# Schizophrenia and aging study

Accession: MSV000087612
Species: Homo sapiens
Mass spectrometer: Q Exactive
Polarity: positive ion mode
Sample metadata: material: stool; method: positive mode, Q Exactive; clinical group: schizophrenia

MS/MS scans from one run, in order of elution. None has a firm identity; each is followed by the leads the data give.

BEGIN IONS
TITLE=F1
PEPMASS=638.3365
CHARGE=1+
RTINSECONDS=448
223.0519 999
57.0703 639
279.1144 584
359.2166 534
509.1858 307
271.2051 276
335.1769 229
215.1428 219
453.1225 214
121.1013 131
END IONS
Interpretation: Ion C33H54NO7P2+, likely [M+NH4]+ of C33H50O7P2; structure open. Confidence 0.80.
Annotated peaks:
- 57.0703 C4H9+
- 121.1013 C9H13+
- 215.1428 C15H19O+
- 223.0519 C11H12O3P+
- 271.2051 C19H27O+
- 279.1144 C15H20O3P+
- 335.1769 C19H28O3P+
- 453.1225 C21H27O7P2+
- 509.1858 C25H35O7P2+
Chance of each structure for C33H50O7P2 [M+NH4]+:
- CC(C)(C)c1ccc(OP2OCC3(CO2)COP(=O)(Oc2ccc(C(C)(C)C)cc2C(C)(C)C)OC3)c(C(C)(C)C)c1 0.54
- other 0.46

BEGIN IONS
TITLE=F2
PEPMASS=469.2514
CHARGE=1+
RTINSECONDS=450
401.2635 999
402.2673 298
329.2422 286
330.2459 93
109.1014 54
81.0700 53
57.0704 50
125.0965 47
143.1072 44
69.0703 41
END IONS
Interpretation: Fragments with one fitting formula: 109.1014 C8H13+, 81.0700 C6H9+.

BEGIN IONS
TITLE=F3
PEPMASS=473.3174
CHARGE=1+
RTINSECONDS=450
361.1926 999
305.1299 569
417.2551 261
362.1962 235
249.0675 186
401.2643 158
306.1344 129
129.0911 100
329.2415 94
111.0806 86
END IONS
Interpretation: Ion C29H46O3P+, likely [M+H]+ of C29H45O3P; structure open. Confidence 0.88.
Annotated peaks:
- 249.0675 C13H14O3P+
- 305.1299 C17H22O3P+
- 361.1926 C21H30O3P+
- 417.2551 C25H38O3P+ (C4H8 lost)
Chance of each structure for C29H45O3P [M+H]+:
- bis(2,4-ditert-butylphenyl) methyl phosphite, COP(Oc1ccc(C(C)(C)C)cc1C(C)(C)C)Oc1ccc(C(C)(C)C)cc1C(C)(C)C 0.29
- CC(C)(C)c1ccc(OP(C)(=O)Oc2ccc(C(C)(C)C)cc2C(C)(C)C)c(C(C)(C)C)c1 0.09
- Cc1cc(C(C)(C)C)c(OP(O)Oc2ccc(C(C)(C)C)cc2C(C)(C)C)c(C(C)(C)C)c1 0.04
- other 0.58

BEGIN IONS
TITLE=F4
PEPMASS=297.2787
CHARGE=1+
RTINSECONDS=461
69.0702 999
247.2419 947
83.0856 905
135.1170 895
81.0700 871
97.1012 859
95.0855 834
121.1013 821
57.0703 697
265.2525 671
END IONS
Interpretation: Tentatively the lipid FA 18:1 methyl ester (C19H36O2, [M+H]+). Confidence 0.65.
Annotated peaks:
- 57.0703 C4H9+
- 69.0702 C5H9+
- 81.0700 C6H9+
- 83.0856 C6H11+
- 95.0855 C7H11+
- 97.1012 C7H13+
- 121.1013 C9H13+
- 135.1170 C10H15+
- 247.2419 C18H31+ (CH6O2 lost)
- 265.2525 C18H33O+ (CH4O lost)

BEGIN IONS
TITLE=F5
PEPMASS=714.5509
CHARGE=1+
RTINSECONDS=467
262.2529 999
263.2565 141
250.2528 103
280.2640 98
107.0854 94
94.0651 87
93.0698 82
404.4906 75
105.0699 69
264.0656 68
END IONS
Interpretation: Tentatively the lipid HexCer 34:2;O3 (C40H75NO9, [M+H]+). Confidence 0.67.
Annotated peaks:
- 93.0698 C7H9+
- 94.0651 C6H8N+
- 105.0699 C8H9+
- 107.0854 C8H11+
- 250.2528 C17H32N+
- 262.2529 C18H32N+
- 280.2640 C18H34NO+

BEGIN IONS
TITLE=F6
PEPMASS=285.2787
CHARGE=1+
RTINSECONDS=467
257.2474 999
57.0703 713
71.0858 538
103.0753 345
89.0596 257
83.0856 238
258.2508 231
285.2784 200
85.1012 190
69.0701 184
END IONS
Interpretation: Tentatively the lipid FA 16:0 ethyl ester (C18H36O2, [M+H]+). Confidence 0.63.
Annotated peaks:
- 57.0703 C4H9+
- 69.0701 C5H9+
- 71.0858 C5H11+
- 83.0856 C6H11+
- 85.1012 C6H13+
- 103.0753 C5H11O2+
- 257.2474 C16H33O2+ (C2H4 lost)
- 285.2784 C18H37O2+ precursor

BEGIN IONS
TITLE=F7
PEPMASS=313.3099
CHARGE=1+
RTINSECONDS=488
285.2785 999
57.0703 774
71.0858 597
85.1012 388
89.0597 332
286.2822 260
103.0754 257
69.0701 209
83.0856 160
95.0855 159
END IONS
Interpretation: Ion C20H41O2+, likely [M+H]+ of C20H40O2; structure open. Class: Fatty Acyls. Confidence 0.98.
Annotated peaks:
- 57.0703 C4H9+
- 69.0701 C5H9+
- 71.0858 C5H11+
- 83.0856 C6H11+
- 85.1012 C6H13+
- 95.0855 C7H11+
- 103.0754 C5H11O2+
- 285.2785 C18H37O2+ (C2H4 lost)
Chance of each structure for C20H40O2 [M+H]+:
- ethyl stearate, CCCCCCCCCCCCCCCCCC(=O)OCC 0.30
- other 0.70
